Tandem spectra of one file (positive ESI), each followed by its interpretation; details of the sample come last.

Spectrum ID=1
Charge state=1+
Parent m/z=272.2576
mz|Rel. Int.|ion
57.070|5.1|C4H9+
58.065|2.7|C3H8N+
67.054|1.4|
69.070|15.1|C5H9+
71.085|1.5|C5H11+
87.044|37.5|C4H7O2+
114.091|2.3|C6H12NO+
132.101|1.8|C6H14NO2+
132.138|1.5|
182.059|1.2|
186.221|34.7|C12H28N+ (C4H6O2 lost)
228.047|2.5|
244.042|2.2|
272.258|100.0|C16H34NO2+ (precursor)
Likely 3-carboxypropyl-decyl-dimethylazanium, CCCCCCCCCC[N+](C)(C)CCCC(=O)O or a close isomer (C16H34NO2, [M]+). Likely class: Fatty Acyls. Retention time: 2.6 min.
Ranked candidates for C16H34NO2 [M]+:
- 0.73 3-carboxypropyl-decyl-dimethylazanium, CCCCCCCCCC[N+](C)(C)CCCC(=O)O
- 0.27 none of these

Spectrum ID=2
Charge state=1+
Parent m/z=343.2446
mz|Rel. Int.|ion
55.054|5.7|C4H7+
67.054|10.6|C5H7+
69.070|4.8|C5H9+
79.054|4.7|C6H7+
81.070|10.3|C6H9+
93.070|6.8|C7H9+
95.085|10.4|C7H11+
105.070|4.9|C8H9+
107.085|4.8|C8H11+
109.101|7.6|C8H13+
119.085|4.7|C9H11+
275.200|5.5|
293.210|6.9|
343.245|100.0|C17H36NaO5+ (precursor)
C17H36NaO5+; most likely C17H36O5 as [M+Na]+. No structure assigned. Likely class: Organooxygen compounds. Another ion of the same compound would help confirm this. Retention time: 2.9 min.

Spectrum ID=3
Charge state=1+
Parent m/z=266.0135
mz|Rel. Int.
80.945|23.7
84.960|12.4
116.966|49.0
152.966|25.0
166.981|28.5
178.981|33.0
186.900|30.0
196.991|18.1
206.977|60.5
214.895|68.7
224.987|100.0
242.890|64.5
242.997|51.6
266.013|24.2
Reads as inorganic or metal-containing ion. Retention time: 6.9 min.

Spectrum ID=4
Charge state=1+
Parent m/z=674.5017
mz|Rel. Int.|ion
57.070|36.7|C4H9+
71.085|22.3|C5H11+
73.065|7.9|C4H9O+
85.101|17.6|C6H13+
87.044|10.8|C4H7O2+
89.059|100.0|C4H9O2+
97.101|4.0|C7H13+
117.091|8.6|C6H13O2+
131.070|3.1|
133.086|47.6|C6H13O3+
177.112|16.6|C8H17O4+
221.138|4.7|C10H21O5+
243.231|9.1|C15H31O2+
287.257|6.1|C17H35O3+
[M+NH4]+ of C33H68O12; a weak lead is CCCCCCCCCCCOCCOCCOCCOCCOCCOCCOCCOCCOCCOCCOCCO or something close to it. Likely class: Organooxygen compounds. Retention time: 3.0 min.
Ranked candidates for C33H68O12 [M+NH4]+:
- 0.65 CCCCCCCCCCCOCCOCCOCCOCCOCCOCCOCCOCCOCCOCCOCCO
- 0.35 none of these

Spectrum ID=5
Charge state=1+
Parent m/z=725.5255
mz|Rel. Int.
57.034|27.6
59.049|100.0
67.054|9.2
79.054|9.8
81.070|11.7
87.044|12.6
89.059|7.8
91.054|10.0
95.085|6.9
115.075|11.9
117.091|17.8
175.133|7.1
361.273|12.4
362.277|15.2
By mass alone: 117.091 C6H13O2+, 115.075 C6H11O2+, 95.085 C7H11+, 91.054 C7H7+, 89.059 C4H9O2+, 87.044 C4H7O2+, 81.070 C6H9+, 79.054 C6H7+, 67.054 C5H7+, 59.049 C3H7O+, 57.034 C3H5O+. Retention time: 3.8 min.

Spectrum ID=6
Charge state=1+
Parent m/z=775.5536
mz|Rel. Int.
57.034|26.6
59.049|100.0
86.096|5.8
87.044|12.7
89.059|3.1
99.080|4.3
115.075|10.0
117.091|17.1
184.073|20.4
By mass alone: 117.091 C6H13O2+, 115.075 C6H11O2+, 87.044 C4H7O2+, 86.096 C5H12N+, 59.049 C3H7O+, 57.034 C3H5O+. Retention time: 4.4 min.

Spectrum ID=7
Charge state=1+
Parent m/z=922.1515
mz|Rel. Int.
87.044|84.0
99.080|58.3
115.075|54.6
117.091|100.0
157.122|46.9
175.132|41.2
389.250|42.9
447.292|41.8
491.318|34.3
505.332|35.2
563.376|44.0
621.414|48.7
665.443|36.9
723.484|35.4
By mass alone: 157.122 C9H17O2+, 117.091 C6H13O2+, 115.075 C6H11O2+, 99.080 C6H11O+, 87.044 C4H7O2+. Retention time: 3.8 min.

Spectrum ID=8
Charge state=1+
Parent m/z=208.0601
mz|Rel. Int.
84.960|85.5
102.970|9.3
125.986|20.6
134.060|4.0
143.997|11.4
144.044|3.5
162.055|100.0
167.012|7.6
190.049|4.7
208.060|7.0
C10H10NO4+; most likely C10H9NO4 as [M+H]+. No structure assigned. Much of the strong signal is not assigned to this ion. Retention time: 5.8 min.

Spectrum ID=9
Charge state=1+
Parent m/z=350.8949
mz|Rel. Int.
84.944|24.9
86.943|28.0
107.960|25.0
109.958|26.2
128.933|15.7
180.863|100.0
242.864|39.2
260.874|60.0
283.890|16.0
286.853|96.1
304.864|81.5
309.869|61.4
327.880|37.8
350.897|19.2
Reads as inorganic or metal-containing ion. Retention time: 5.7 min.

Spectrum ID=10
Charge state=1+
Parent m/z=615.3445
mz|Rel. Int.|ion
70.065|47.8|C4H8N+
72.081|48.9|C4H10N+
83.060|12.5|C4H7N2+
84.044|89.5|C4H6NO+
86.096|60.9|C5H12N+
101.071|100.0|C4H9N2O+
129.066|39.5|C5H9N2O2+
146.092|12.1|C5H12N3O2+
183.112|17.0|C9H15N2O2+
186.087|14.2|C7H12N3O3+
242.149|17.4|C11H20N3O3+
257.124|34.6|C10H17N4O4+
260.160|16.7|C11H22N3O4+
356.192|20.9|
Ion formula probably C26H47N8O9+. Retention time: 2.2 min.

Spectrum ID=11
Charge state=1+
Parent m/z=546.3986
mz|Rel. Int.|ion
57.070|27.1|C4H9+
71.085|44.5|C5H11+
85.101|21.3|C6H13+
89.059|100.0|
91.054|13.5|C7H7+
93.070|13.3|C7H9+
121.064|44.0|C8H9O+
133.086|66.0|
165.091|20.1|C10H13O2+
177.112|19.5|
247.205|20.5|C17H27O+
291.231|31.7|C19H31O2+
403.231|33.9|C20H35O8+
529.372|32.6|C29H53O8+ (NH3 lost)
[M+NH4]+ of C29H52O8; a weak lead is CCCCCCCCCc1ccc(OCCOCCOCCOCCOCCOCCOCCO)cc1 or something close to it. Likely class: Benzene and substituted derivatives. Retention time: 3.1 min.
Ranked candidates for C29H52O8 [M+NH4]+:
- 0.22 CCCCCCCCCc1ccc(OCCOCCOCCOCCOCCOCCOCCO)cc1
- 0.18 CCCCCCC(C)(C)c1ccc(OCCOCCOCCOCCOCCOCCOCCO)cc1
- 0.60 none of these

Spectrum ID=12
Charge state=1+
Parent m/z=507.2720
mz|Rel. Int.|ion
60.081|19.2|C3H10N+
70.065|9.9|C4H8N+
85.028|59.7|C4H5O2+
86.096|11.5|C5H12N+
91.054|9.4|C7H7+
93.070|10.9|C7H9+
119.085|13.8|C9H11+
120.081|9.7|C8H10N+
126.022|36.5|C2H8NO3S+
144.102|10.5|C7H14NO2+
203.143|9.6|C14H19O+
221.153|10.2|C14H21O2+
382.258|18.6|C21H36NO5+
507.273|100.0|C23H43N2O8S+ (precursor)
C23H43N2O8S+; most likely C23H42N2O8S as [M+H]+. No structure assigned. Retention time: 2.5 min.
Ranked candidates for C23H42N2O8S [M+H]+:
- 0.11 C[N+](C)(C)CC(CC(=O)[O-])OC(=O)CCCCCCCC=CCCCC(=O)NCCS(=O)(=O)O (in silico)
- 0.89 none of these

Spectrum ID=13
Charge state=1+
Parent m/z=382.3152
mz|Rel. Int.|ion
57.070|24.3|C4H9+
69.070|8.5|C5H9+
71.085|37.6|C5H11+
81.070|4.6|C6H9+
85.101|19.8|C6H13+
89.060|100.0|C4H9O2+
95.085|4.1|C7H11+
133.086|45.0|C6H13O3+
177.112|9.7|C8H17O4+
215.200|7.7|
239.148|32.7|C10H23O6+
364.304|4.1|C19H42NO5+ (H2O lost)
365.289|60.7|C19H41O6+ (NH3 lost)
382.318|12.9|C19H44NO6+ (precursor)
[M+NH4]+ of C19H40O6; a weak lead is 3,6,9,12,15-Pentaoxatetracosan-1-ol, CCCCCCCCCOCCOCCOCCOCCOCCO or something close to it. Likely class: Organooxygen compounds. Retention time: 2.9 min.
Ranked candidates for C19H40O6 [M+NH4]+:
- 0.31 3,6,9,12,15-Pentaoxatetracosan-1-ol, CCCCCCCCCOCCOCCOCCOCCOCCO
- 0.06 CC(C)CCCCCCOCCOCCOCCOCCOCCO
- 0.05 CCC(C)CCCCCOCCOCCOCCOCCOCCO
- 0.58 none of these

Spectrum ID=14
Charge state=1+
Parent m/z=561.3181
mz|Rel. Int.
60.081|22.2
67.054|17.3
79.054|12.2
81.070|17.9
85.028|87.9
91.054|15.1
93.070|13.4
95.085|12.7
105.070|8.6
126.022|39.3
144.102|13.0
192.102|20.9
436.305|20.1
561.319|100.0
By mass alone: 144.102 C7H14NO2+, 105.070 C8H9+, 95.085 C7H11+, 93.070 C7H9+, 91.054 C7H7+, 85.028 C4H5O2+, 81.070 C6H9+, 79.054 C6H7+, 67.054 C5H7+, 60.081 C3H10N+. Tentative formulas, best first: C27H49N2O8S+ 0.08. Retention time: 2.6 min.

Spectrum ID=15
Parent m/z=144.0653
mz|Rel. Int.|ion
55.054|8.2|C4H7+ (C2H3NO3 lost)
57.034|6.8|C3H5O+ (C3H5NO2 lost)
60.045|21.9|C2H6NO+ (C4H4O2 lost)
70.065|8.9|C4H8N+ (C2H2O3 lost)
72.081|14.5|C4H10N+ (C2O3 lost)
81.070|5.4|
84.044|7.0|C4H6NO+ (C2H4O2 lost)
85.028|100.0|C4H5O2+ (C2H5NO lost)
86.096|21.9|
98.060|20.8|C5H8NO+ (CH2O2 lost)
98.096|60.4|
102.055|5.8|C4H8NO2+ (C2H2O lost)
126.055|15.5|C6H8NO2+ (H2O lost)
144.065|87.8|C6H10NO3+ (precursor)
The ion is C6H10NO3+. This scan alone may not settle the call. Retention time: 4.3 min.

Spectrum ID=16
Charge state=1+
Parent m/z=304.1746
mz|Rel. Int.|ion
58.065|3.3|
69.033|9.7|C4H5O+
91.054|10.4|C7H7+
113.059|100.0|C6H9O2+
[M+NH4]+ of C14H22O6; a weak lead is C=C(C)C(=O)OCCOCCOCCOC(=O)C(=C)C or something close to it. Likely class: Carboxylic acids and derivatives. Retention time: 5.5 min.
Ranked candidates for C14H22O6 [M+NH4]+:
- 0.44 C=C(C)C(=O)OCCOCCOCCOC(=O)C(=C)C
- 0.56 none of these

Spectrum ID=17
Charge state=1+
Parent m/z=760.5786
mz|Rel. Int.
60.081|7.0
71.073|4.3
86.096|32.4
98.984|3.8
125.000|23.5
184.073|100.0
By mass alone: 86.096 C5H12N+, 60.081 C3H10N+. Retention time: 5.4 min.

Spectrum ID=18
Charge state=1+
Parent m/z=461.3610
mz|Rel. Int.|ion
55.054|11.7|C4H7+
67.054|14.4|C5H7+
69.070|14.8|C5H9+
81.070|29.3|C6H9+
95.085|26.9|C7H11+
107.085|13.0|C8H11+
109.101|17.6|C8H13+
119.085|37.0|C9H11+
120.089|16.9|
149.096|13.9|C10H13O+
165.091|100.0|C10H13O2+
205.123|10.3|C13H17O2+
389.251|21.0|
443.356|10.6|
[M+H]+ of C29H48O4; a weak lead is 13'-carboxy-alpha-tocopherol, Cc1c(C)c2c(c(C)c1O)CCC(C)(CCCC(C)CCCC(C)CCCC(C)C(=O)O)O2 or something close to it. Likely class: Prenol lipids. Retention time: 3.2 min.
Ranked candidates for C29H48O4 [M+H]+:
- 0.51 13'-carboxy-alpha-tocopherol, Cc1c(C)c2c(c(C)c1O)CCC(C)(CCCC(C)CCCC(C)CCCC(C)C(=O)O)O2
- 0.49 none of these

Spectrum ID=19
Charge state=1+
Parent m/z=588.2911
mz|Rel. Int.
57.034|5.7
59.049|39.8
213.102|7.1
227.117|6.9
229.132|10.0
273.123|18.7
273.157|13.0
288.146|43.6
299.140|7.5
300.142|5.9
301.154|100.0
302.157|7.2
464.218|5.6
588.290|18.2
By mass alone: 59.049 C3H7O+, 57.034 C3H5O+. Retention time: 3.4 min.

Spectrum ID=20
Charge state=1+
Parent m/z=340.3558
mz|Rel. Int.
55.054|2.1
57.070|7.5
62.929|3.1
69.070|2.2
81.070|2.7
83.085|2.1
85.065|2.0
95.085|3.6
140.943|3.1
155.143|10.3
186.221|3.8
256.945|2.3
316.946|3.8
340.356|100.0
Tentative formulas, best first: C22H46NO+ 0.64. If right, neutral C22H45NO, [M+H]+. If C22H46NO+: main product ions: 186.221 C12H28N+, 155.143 C10H19O+, 95.085 C7H11+, 85.065 C5H9O+, 83.085 C6H11+, 81.070 C6H9+, 69.070 C5H9+, 57.070 C4H9+, 55.054 C4H7+. Retention time: 5.2 min.

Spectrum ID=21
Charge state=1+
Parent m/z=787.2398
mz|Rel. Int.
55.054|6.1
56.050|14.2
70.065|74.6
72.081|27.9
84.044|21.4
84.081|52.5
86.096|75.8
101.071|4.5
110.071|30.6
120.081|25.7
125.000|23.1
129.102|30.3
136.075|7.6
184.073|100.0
By mass alone: 136.075 C8H10NO+, 129.102 C6H13N2O+, 120.081 C8H10N+, 110.071 C5H8N3+, 86.096 C5H12N+, 84.081 C5H10N+, 84.044 C4H6NO+, 72.081 C4H10N+, 70.065 C4H8N+, 56.050 C3H6N+, 55.054 C4H7+. Retention time: 5.9 min.

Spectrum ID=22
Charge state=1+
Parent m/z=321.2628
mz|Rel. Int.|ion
55.054|9.9|C4H7+
57.070|27.2|C4H9+
67.054|10.6|C5H7+
71.085|37.9|C5H11+
81.070|13.5|C6H9+
85.101|20.1|C6H13+
89.060|100.0|
93.070|9.8|C7H9+
95.085|11.9|C7H11+
107.085|9.9|C8H11+
133.086|33.0|
195.122|34.0|C8H19O5+
289.179|27.9|
321.259|34.5|
Ion formula probably C17H37O5+. Another ion of the same compound would help confirm this. Retention time: 2.9 min.

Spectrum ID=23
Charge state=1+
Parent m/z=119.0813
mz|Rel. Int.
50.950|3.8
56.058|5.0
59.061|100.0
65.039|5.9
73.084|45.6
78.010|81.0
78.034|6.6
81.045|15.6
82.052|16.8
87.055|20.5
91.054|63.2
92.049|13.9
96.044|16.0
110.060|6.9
Ion formula probably C4H11N2O2+. Retention time: 4.9 min.

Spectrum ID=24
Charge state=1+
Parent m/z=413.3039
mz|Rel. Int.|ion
81.070|31.6|C6H9+
93.070|22.9|C7H9+
95.085|37.4|C7H11+
105.070|24.5|C8H9+
107.085|28.2|C8H11+
109.101|21.7|C8H13+
119.085|23.0|C9H11+
145.101|24.1|C11H13+
159.116|26.7|C12H15+
209.114|29.4|
331.224|29.6|
333.239|28.3|
395.292|48.2|
413.304|100.0|C27H41O3+ (precursor)
The ion is C27H41O3+. Likely class: Steroids and steroid derivatives. Retention time: 3.2 min.

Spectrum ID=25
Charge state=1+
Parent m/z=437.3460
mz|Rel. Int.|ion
55.054|4.5|C4H7+
57.070|38.0|C4H9+
69.070|4.5|C5H9+
71.085|21.9|C5H11+
73.065|4.6|C4H9O+
81.070|5.1|C6H9+
85.101|17.8|C6H13+
89.059|100.0|C4H9O2+
95.085|5.2|C7H11+
107.085|4.4|C8H11+
133.086|42.7|C6H13O3+
177.112|10.2|C8H17O4+
283.175|9.2|C12H27O7+
437.351|5.5|C23H49O7+ (precursor)
[M+H]+ of C23H48O7; a weak lead is CCCCCCCCCCCOCCOCCOCCOCCOCCOCCO or something close to it. Likely class: Organooxygen compounds. Retention time: 3.0 min.
Ranked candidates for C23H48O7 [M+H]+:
- 0.58 CCCCCCCCCCCOCCOCCOCCOCCOCCOCCO
- 0.42 none of these

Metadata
Sample origin: Mus musculus
Mass spectrometer: Q Exactive
Method: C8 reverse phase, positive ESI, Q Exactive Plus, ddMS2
Material: stomach tissue
Data set: Mice GIMap Stomach Positive
MassIVE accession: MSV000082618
